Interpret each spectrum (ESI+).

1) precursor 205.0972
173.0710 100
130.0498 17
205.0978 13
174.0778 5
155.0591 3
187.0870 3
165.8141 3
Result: Likely formula C11H12N2O2 ([M+H]+, ion C11H13N2O2+). Elutes at 0.6 min.
Annotated peaks: 173.0710 C10H9N2O+ (loss of CH4O) | 205.0978 C11H13N2O2+ (precursor)

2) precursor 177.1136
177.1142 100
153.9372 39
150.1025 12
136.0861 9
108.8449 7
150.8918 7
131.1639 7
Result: Ion formula probably C9H13N4+. This ion alone may not settle the call. Elutes at 7.5 min.

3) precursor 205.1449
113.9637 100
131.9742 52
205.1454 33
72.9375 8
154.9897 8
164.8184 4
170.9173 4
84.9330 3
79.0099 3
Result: Likely inorganic or metal-containing ion. Elutes at 9.3 min.

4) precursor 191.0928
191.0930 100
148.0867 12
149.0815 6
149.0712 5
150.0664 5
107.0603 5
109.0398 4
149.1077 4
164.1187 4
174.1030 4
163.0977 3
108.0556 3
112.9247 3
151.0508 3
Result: Ion formula probably C9H11N4O+. Elutes at 11.7 min.
Annotated peaks: 107.0603 C6H7N2+ (loss of C3H4N2O) | 108.0556 C5H6N3+ (loss of C4H5NO) | 109.0398 C5H5N2O+ (loss of C4H6N2) | 148.0867 C8H10N3+ (loss of HNCO) | 149.0712 C8H9N2O+ (loss of CH2N2) | 149.0815 C7H9N4+ (loss of C2H2O) | 150.0664 C7H8N3O+ (loss of C2H3N) | 163.0977 C8H11N4+ (loss of CO) | 191.0930 C9H11N4O+ (precursor)

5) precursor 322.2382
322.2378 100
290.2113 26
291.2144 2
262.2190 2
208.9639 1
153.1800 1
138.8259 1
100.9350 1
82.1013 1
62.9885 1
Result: The ion is C19H32NO3+. A better scan would help confirm this. Elutes at 4.5 min.
Annotated peaks: 290.2113 C18H28NO2+ (loss of CH4O) | 322.2378 C19H32NO3+ (precursor)
Structure candidates for C19H31NO3 [M+H]+, most likely first: CCCCCCCCC1CCC(O)c2[nH]c(C)c(OC)c(=O)c21: 10% | CCCCCCCCC1CCCc2[nH]c(CO)c(OC)c(=O)c21: 3% | other: 87%

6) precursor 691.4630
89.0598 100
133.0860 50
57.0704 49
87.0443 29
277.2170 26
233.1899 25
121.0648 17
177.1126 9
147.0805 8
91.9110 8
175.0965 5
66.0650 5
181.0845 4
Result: [M+H]+ of C36H66O12; best candidate, uncertain: Octoxynol-11, CC(C)(C)CC(C)(C)c1ccc(OCCOCCOCCOCCOCCOCCOCCOCCOCCOCCOCCO)cc1. Class: Benzene and substituted derivatives. Elutes at 6.4 min.
Annotated peaks: 57.0704 C4H9+ | 87.0443 C4H7O2+ | 89.0598 C4H9O2+ | 121.0648 C8H9O+ | 133.0860 C6H13O3+ | 147.0805 C10H11O+ | 175.0965 C8H15O4+ | 177.1126 C8H17O4+ | 233.1899 C16H25O+ | 277.2170 C18H29O2+
Structure candidates for C36H66O12 [M+H]+, most likely first: Octoxynol-11, CC(C)(C)CC(C)(C)c1ccc(OCCOCCOCCOCCOCCOCCOCCOCCOCCOCCOCCO)cc1: 53% | CCCCCCCCc1ccc(OCCOCCOCCOCCOCCOCCOCCOCCOCCOCCOCCO)cc1: 5% | other: 42%

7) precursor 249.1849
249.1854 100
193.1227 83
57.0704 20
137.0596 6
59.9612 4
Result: [M+H]+ of C16H24O2, probably 3',5'-Bis(tert-butyl)-4'-hydroxyacetophenone, CC(=O)c1cc(C(C)(C)C)c(O)c(C(C)(C)C)c1. Elutes at 6.4 min.
Annotated peaks: 57.0704 C4H9+ | 137.0596 C8H9O2+ | 193.1227 C12H17O2+ (loss of C4H8) | 249.1854 C16H25O2+ (precursor)
Structure candidates for C16H24O2 [M+H]+, most likely first: 3',5'-Bis(tert-butyl)-4'-hydroxyacetophenone, CC(=O)c1cc(C(C)(C)C)c(O)c(C(C)(C)C)c1: 76% | 1-(3,5-ditert-butyl-2-hydroxyphenyl)ethanone, CC(=O)c1cc(C(C)(C)C)cc(C(C)(C)C)c1O: 3% | 7-tert-butyl-2,2,8-trimethyl-3,4-dihydrochromen-6-ol, Cc1c2c(cc(O)c1C(C)(C)C)CCC(C)(C)O2: 3% | other: 18%

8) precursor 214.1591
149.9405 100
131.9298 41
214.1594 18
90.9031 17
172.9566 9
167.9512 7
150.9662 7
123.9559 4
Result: Likely inorganic or metal-containing ion. Elutes at 6.9 min.

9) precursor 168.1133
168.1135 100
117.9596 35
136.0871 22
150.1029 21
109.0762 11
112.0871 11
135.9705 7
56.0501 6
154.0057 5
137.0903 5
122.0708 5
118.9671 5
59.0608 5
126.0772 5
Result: The ion is C8H14N3O+. Elutes at 9.1 min.
Annotated peaks: 56.0501 C3H6N+ | 59.0608 C2H7N2+ | 109.0762 C6H9N2+ (loss of C2H5NO) | 112.0871 C5H10N3+ (loss of C3H4O) | 122.0708 C6H8N3+ (loss of C2H6O) | 136.0871 C7H10N3+ (loss of CH4O) | 150.1029 C8H12N3+ (loss of H2O) | 168.1135 C8H14N3O+ (precursor)
Structure candidates for C8H13N3O [M+H]+, most likely first: CC(=O)N(C)CCc1c[nH]cn1 (in silico): 16% | N-[2-(1H-imidazol-5-yl)ethyl]propanamide, CCC(=O)NCCc1cnc[nH]1 (in silico): 3% | other: 81%

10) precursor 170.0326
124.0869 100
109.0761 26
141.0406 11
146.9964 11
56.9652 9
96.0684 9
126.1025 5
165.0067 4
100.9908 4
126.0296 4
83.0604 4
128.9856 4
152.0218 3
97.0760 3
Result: Unknown. Elutes at 0.3 min.

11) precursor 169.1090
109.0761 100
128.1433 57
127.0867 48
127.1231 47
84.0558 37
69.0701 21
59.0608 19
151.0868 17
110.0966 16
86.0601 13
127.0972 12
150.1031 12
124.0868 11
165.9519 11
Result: Mass differences fit C2H2O to 127.0972, CH3NO to 124.0868. Low-mass fragments fit 127.0867 C6H11N2O+, 124.0868 C6H10N3+, 110.0966 C7H12N+, 109.0761 C6H9N2+, 86.0601 C4H8NO+, 84.0558 C3H6N3+, 59.0608 C2H7N2+. Elutes at 11.8 min.

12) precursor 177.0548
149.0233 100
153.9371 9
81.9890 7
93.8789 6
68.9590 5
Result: The ion is C10H9O3+. Elutes at 5.0 min.
Annotated peaks: 149.0233 C8H5O3+ (loss of C2H4)
Structure candidates, most likely first: Monoethyl phthalate, CCOC(=O)c1ccccc1C(=O)O as [M+H-H2O]+: 23% | 1a-methyl-7aH-oxireno[2,3-b]chromen-7-one, CC12Oc3ccccc3C(=O)C1O2 as [M+H]+: 9% | 4-(1,3-dioxol-2-yl)benzaldehyde, O=Cc1ccc(C2OC=CO2)cc1 as [M+H]+: 3% | other: 65%

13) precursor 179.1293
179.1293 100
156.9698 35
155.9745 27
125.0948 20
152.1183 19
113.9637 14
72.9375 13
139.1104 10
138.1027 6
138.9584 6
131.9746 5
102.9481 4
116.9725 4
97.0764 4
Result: The ion is C9H15N4+. A better scan would help confirm this. Elutes at 9.0 min.

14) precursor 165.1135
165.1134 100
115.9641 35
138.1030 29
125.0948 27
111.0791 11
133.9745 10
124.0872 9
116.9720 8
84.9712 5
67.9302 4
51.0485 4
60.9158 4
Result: Ion formula probably C8H13N4+. This ion alone may not settle the call. Elutes at 10.7 min.
Annotated peaks: 124.0872 C6H10N3+ (loss of C2H3N) | 138.1030 C7H12N3+ (loss of HCN) | 165.1134 C8H13N4+ (precursor)

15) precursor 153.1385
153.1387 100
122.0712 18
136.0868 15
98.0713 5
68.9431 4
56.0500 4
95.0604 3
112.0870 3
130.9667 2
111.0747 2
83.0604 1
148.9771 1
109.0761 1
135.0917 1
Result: The ion is C9H17N2+. This ion alone may not settle the call. Elutes at 11.7 min.

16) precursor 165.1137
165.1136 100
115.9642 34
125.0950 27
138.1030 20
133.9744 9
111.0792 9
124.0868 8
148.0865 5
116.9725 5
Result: Ion formula probably C8H13N4+. Elutes at 10.2 min.
Annotated peaks: 124.0868 C6H10N3+ (loss of C2H3N) | 138.1030 C7H12N3+ (loss of HCN) | 148.0865 C8H10N3+ (loss of NH3) | 165.1136 C8H13N4+ (precursor)
Structure candidates for C8H12N4 [M+H]+, most likely first: Azobisisobutyronitrile, CC(C)(C#N)N=NC(C)(C)C#N: 23% | other: 77%

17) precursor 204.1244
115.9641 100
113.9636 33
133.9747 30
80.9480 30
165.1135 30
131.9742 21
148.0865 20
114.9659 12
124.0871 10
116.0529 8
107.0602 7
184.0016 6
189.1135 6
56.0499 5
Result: Low-mass fragments fit 148.0865 C8H10N3+, 124.0871 C6H10N3+, 107.0602 C6H7N2+, 56.0499 C3H6N+. Elutes at 8.6 min.

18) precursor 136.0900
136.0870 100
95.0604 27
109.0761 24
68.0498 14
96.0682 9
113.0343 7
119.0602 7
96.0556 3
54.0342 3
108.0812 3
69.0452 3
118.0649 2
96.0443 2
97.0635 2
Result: Unassigned. Elutes at 11.7 min.

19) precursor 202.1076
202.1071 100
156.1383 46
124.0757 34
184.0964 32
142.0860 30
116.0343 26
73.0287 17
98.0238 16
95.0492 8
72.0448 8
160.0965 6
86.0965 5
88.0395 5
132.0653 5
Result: [M+H-H2O]+ of C9H17NO5, probably pantothenic acid, CC(C)(CO)C(O)C(=O)NCCC(=O)O. Class: Organooxygen compounds. Elutes at 0.5 min.
Annotated peaks: 72.0448 C3H6NO+ | 73.0287 C3H5O2+ | 86.0965 C5H12N+ | 88.0395 C3H6NO2+ | 95.0492 C6H7O+ | 98.0238 C4H4NO2+ | 116.0343 C4H6NO3+ (loss of C5H10O) | 124.0757 C7H10NO+ (loss of C2H6O3) | 132.0653 C5H10NO3+ (loss of C4H6O) | 142.0860 C7H12NO2+ (loss of C2H4O2) | 160.0965 C7H14NO3+ (loss of C2H2O) | 184.0964 C9H14NO3+ (loss of H2O) | 202.1071 C9H16NO4+ (precursor)
Structure candidates for C9H17NO5 [M+H-H2O]+, most likely first: pantothenic acid, CC(C)(CO)C(O)C(=O)NCCC(=O)O: 81% | other: 19%

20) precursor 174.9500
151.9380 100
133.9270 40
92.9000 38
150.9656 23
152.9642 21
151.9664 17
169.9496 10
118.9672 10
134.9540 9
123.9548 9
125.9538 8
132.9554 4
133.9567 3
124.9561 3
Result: Likely inorganic or metal-containing ion. Elutes at 12.0 min.

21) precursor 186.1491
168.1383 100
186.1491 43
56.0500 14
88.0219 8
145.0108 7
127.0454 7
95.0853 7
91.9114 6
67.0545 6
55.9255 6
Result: Likely formula C10H19NO2 ([M+H]+, ion C10H20NO2+). Elutes at 3.1 min.
Annotated peaks: 56.0500 C3H6N+ | 67.0545 C5H7+ | 95.0853 C7H11+ (loss of C3H9NO2) | 168.1383 C10H18NO+ (loss of H2O) | 186.1491 C10H20NO2+ (precursor)
Structure candidates for C10H19NO2 [M+H]+, most likely first: Atagabalin, CC1CC(CN)(CC(=O)O)CC1C: 27% | 10-aminodec-4-enoic acid, NCCCCCC=CCCC(=O)O: 5% | 2-iminodecanoic acid, CCCCCCCCC(=N)C(=O)O: 4% | other: 64%

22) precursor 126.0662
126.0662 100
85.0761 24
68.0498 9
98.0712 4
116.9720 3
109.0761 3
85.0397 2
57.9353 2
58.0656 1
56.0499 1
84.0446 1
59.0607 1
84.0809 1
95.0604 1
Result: Likely formula C5H7N3O ([M+H]+, ion C5H8N3O+). Elutes at 11.7 min.

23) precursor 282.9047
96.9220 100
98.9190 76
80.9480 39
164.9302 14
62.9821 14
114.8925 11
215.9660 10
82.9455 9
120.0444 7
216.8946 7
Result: Likely inorganic or metal-containing ion. Elutes at 0.2 min.

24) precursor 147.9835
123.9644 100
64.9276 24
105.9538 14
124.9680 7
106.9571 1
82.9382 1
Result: Likely inorganic or metal-containing ion. Elutes at 11.8 min.

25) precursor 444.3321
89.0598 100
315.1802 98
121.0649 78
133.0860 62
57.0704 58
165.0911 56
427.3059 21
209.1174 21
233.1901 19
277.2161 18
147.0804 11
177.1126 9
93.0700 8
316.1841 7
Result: [M+NH4]+ of C24H42O6, probably CC(C)(C)CC(C)(C)c1ccc(OCCOCCOCCOCCOCCO)cc1. Class: Benzene and substituted derivatives. Elutes at 6.5 min.
Annotated peaks: 57.0704 C4H9+ | 93.0700 C7H9+ | 121.0649 C8H9O+ | 147.0804 C10H11O+ | 165.0911 C10H13O2+ | 209.1174 C12H17O3+ | 233.1901 C16H25O+ | 315.1802 C16H27O6+ | 427.3059 C24H43O6+ (loss of NH3)
Structure candidates for C24H42O6 [M+NH4]+, most likely first: CC(C)(C)CC(C)(C)c1ccc(OCCOCCOCCOCCOCCO)cc1: 77% | other: 23%

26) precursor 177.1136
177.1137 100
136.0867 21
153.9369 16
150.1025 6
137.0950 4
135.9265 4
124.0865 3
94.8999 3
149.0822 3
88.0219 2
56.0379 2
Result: Ion formula probably C9H13N4+. Elutes at 9.0 min.
Annotated peaks: 124.0865 C6H10N3+ (loss of C3H3N) | 136.0867 C7H10N3+ (loss of C2H3N) | 137.0950 C7H11N3+• | 149.0822 C7H9N4+ (loss of C2H4) | 150.1025 C8H12N3+ (loss of HCN) | 177.1137 C9H13N4+ (precursor)

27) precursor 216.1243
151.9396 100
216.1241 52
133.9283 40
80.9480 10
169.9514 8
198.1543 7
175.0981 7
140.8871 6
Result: Likely inorganic or metal-containing ion. Elutes at 8.9 min.

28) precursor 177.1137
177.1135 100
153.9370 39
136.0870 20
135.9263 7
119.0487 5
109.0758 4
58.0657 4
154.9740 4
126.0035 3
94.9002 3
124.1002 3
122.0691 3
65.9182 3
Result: Ion formula probably C9H13N4+. A better scan would help confirm this. Elutes at 8.5 min.

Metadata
Species: Mus musculus
Acquired on: Q Exactive
Preparation in this study: Plasma extracted with 80% methanol, lyophilized, resuspended in 50% methanol; 5 µL injected on C18 reverse-phase UHPLC, Q Exactive, positive mode, data-dependent MS/MS.
Latitude and longitude as deposited: 40.10 N, 107.25 W
Method: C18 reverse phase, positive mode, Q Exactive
Setting: chronic disruption of rhythms
Time: day 64
Material: blood plasma
Strain: C57BL/6N
Treatment: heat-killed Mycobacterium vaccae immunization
Social defeat: no (home cage control)
Project: ONR Primary - plasma
Tags: GNPS, sleep, metabolomics
Repository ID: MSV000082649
